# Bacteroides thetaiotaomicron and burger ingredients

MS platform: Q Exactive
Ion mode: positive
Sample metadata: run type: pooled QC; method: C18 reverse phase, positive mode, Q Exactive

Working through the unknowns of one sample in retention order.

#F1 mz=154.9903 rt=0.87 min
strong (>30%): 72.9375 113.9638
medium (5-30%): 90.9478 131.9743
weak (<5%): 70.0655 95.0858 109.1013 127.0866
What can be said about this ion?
Likely inorganic or metal-containing ion. (p = 0.80)

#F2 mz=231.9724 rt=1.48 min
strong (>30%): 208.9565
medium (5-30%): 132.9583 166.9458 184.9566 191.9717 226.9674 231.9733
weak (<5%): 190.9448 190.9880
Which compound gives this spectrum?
Likely inorganic or metal-containing ion. (p = 0.80)

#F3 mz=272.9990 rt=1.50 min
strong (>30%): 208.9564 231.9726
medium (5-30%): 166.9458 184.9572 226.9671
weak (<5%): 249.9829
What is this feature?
Likely inorganic or metal-containing ion. (p = 0.80)

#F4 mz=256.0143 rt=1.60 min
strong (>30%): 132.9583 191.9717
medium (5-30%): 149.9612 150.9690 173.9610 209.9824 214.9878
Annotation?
Likely inorganic or metal-containing ion. (p = 0.80)

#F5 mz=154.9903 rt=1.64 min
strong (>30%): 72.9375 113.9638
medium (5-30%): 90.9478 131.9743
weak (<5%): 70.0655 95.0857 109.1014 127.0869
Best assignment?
Likely inorganic or metal-containing ion. (p = 0.80)

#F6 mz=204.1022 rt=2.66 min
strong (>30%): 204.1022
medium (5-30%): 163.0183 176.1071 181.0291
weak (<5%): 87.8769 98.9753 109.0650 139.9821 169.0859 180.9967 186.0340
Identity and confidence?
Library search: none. No formula scored well. Precursor loses CO to 176.1071.

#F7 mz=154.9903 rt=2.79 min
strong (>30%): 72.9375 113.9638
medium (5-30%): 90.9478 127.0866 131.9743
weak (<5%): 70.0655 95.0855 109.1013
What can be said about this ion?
Likely inorganic or metal-containing ion. (p = 0.80)

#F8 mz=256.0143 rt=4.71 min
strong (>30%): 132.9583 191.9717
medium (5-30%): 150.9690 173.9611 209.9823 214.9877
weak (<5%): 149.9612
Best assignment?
Likely inorganic or metal-containing ion. (p = 0.80)
